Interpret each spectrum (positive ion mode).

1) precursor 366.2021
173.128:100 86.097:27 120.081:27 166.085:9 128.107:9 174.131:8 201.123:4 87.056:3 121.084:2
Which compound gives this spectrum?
Main product ions: 173.128 C8H17N2O2+, 166.085 C9H12NO2+, 128.107 C7H14NO+, 86.097 C5H12N+. [M+H]+ of C18H27N3O5; a weak lead is Ser-Leu-Phe, CC(C)CC(NC(=O)C(N)CO)C(=O)NC(Cc1ccccc1)C(=O)O or something close to it. (p = 0.53). Retention time: 199 s.
Possible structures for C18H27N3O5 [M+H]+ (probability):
  Ser-Leu-Phe, CC(C)CC(NC(=O)C(N)CO)C(=O)NC(Cc1ccccc1)C(=O)O: 0.26
  Ser-Ile-Phe, CCC(C)C(NC(=O)C(N)CO)C(=O)NC(Cc1ccccc1)C(=O)O: 0.07
  other: 0.67

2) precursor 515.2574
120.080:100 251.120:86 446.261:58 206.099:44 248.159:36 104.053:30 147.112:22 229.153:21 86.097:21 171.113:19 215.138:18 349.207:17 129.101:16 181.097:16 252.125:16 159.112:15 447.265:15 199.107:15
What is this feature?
Formula candidates: C28H39N2O5S+ (score 0.36, explains 100%). By mass alone: 171.113 C8H15N2O2+, 147.112 C6H15N2O2+, 86.097 C5H12N+. Retention time: 200 s.

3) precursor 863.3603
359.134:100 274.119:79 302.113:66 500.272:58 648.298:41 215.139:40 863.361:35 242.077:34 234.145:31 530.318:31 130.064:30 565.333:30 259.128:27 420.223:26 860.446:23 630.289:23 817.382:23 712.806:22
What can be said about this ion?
By mass alone: 130.064 C9H8N+. Retention time: 198 s.

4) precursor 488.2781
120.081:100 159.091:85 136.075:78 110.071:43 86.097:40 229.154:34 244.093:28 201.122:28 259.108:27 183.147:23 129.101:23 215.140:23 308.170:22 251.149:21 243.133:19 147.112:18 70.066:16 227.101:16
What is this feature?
By mass alone: 159.091 C10H11N2+, 147.112 C6H15N2O2+, 86.097 C5H12N+. Retention time: 196 s.

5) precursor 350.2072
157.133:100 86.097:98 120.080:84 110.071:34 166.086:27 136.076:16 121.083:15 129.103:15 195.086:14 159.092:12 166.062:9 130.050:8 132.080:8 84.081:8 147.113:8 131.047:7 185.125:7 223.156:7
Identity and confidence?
Fragments: 157.133 C8H17N2O+, 110.071 C5H8N3+, 86.097 C5H12N+. [M+H]+ of C18H27N3O4; a weak lead is Ala-Leu-Phe, CC(C)CC(NC(=O)C(C)N)C(=O)NC(Cc1ccccc1)C(=O)O or something close to it. (p = 0.52). Retention time: 202 s.
Possible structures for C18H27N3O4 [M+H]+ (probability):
  Ala-Leu-Phe, CC(C)CC(NC(=O)C(C)N)C(=O)NC(Cc1ccccc1)C(=O)O: 0.06
  Ala-Ile-Phe, CCC(C)C(NC(=O)C(C)N)C(=O)NC(Cc1ccccc1)C(=O)O: 0.05
  Ala-Phe-Leu, CC(C)CC(NC(=O)C(Cc1ccccc1)NC(=O)C(C)N)C(=O)O: 0.05
  Leu-Ala-Phe, CC(C)CC(N)C(=O)NC(C)C(=O)NC(Cc1ccccc1)C(=O)O: 0.04
  other: 0.80

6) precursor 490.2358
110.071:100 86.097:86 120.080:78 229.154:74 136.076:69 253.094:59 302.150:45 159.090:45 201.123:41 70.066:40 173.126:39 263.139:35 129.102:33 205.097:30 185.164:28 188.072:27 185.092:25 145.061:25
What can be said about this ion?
By mass alone: 145.061 C5H9N2O3+, 136.076 C8H10NO+, 86.097 C5H12N+. Retention time: 203 s.

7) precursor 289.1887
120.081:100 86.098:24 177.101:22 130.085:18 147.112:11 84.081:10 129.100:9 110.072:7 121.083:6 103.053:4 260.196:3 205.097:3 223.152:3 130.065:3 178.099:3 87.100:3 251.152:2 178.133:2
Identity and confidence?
By mass alone: 147.112 C6H15N2O2+, 84.081 C5H10N+. Retention time: 195 s.

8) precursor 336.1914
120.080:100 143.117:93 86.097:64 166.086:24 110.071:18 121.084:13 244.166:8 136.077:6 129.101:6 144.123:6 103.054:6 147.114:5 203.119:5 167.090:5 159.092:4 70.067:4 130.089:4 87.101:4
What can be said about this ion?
Assigned ions: 166.086 C9H12NO2+, 143.117 C7H15N2O+, 86.097 C5H12N+. [M+H]+ of C17H25N3O4; a weak lead is Gly-Leu-Phe, CC(C)CC(NC(=O)CN)C(=O)NC(Cc1ccccc1)C(=O)O or something close to it. (p = 0.52). Retention time: 201 s.
Possible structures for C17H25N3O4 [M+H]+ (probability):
  Gly-Leu-Phe, CC(C)CC(NC(=O)CN)C(=O)NC(Cc1ccccc1)C(=O)O: 0.20
  Leu-Gly-Phe, CC(C)CC(N)C(=O)NCC(=O)NC(Cc1ccccc1)C(=O)O: 0.06
  Gly-Ile-Phe, CCC(C)C(NC(=O)CN)C(=O)NC(Cc1ccccc1)C(=O)O: 0.06
  Gly-Phe-Leu, CC(C)CC(NC(=O)C(Cc1ccccc1)NC(=O)CN)C(=O)O: 0.03
  other: 0.65

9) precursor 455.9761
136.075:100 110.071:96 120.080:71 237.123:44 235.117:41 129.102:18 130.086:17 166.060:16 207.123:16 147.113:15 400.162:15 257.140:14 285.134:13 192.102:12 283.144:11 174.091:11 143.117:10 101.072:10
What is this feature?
By mass alone: 147.113 C6H15N2O2+, 110.071 C5H8N3+. Retention time: 202 s.

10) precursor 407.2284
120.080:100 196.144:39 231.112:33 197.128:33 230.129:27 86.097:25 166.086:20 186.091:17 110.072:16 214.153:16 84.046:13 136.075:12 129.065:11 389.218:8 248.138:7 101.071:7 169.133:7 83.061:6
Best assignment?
Fragments: 231.112 C13H15N2O2+, 197.128 C10H17N2O2+, 196.144 C10H18N3O+. [M+H]+ of C20H30N4O5; a weak lead is Gln-Leu-Phe, CC(C)CC(NC(=O)C(N)CCC(N)=O)C(=O)NC(Cc1ccccc1)C(=O)O or something close to it. Likely class: Polypeptides. (p = 0.52). Retention time: 194 s.

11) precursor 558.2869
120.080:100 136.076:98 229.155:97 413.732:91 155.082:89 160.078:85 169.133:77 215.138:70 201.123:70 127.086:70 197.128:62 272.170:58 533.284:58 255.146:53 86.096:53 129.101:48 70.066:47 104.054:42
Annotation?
By mass alone: 136.076 C8H10NO+, 86.096 C5H12N+. Retention time: 196 s.

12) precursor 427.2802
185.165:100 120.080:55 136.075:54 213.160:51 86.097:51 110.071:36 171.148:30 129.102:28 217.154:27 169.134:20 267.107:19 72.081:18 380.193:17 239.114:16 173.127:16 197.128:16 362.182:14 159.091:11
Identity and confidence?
Formula candidates: C22H39N2O6+ (score 0.32, explains 73%). By mass alone: 159.091 C10H11N2+, 86.097 C5H12N+, 72.081 C4H10N+. Retention time: 196 s.

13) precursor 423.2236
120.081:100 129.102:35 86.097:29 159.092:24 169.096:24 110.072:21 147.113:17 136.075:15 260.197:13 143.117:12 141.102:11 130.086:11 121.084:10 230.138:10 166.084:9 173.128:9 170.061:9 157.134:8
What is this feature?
Fragment formulas: 169.096 C8H13N2O2+, 159.092 C10H11N2+, 147.113 C6H15N2O2+, 86.097 C5H12N+. Best ion formula, uncertain: C20H31N4O6+. (p = 0.56). Retention time: 200 s.

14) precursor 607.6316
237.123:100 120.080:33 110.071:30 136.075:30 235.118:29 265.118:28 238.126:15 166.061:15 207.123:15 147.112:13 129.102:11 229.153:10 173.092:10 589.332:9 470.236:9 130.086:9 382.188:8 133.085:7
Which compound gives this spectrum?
By mass alone: 147.112 C6H15N2O2+, 136.075 C8H10NO+, 110.071 C5H8N3+. Retention time: 203 s.

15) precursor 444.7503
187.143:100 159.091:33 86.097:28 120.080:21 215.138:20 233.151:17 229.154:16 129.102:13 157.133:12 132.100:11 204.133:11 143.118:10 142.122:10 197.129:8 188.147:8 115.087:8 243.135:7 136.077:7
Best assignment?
By mass alone: 159.091 C10H11N2+, 157.133 C8H17N2O+, 86.097 C5H12N+. Retention time: 194 s.

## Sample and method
Species: Mus musculus
MS platform: impact
Method: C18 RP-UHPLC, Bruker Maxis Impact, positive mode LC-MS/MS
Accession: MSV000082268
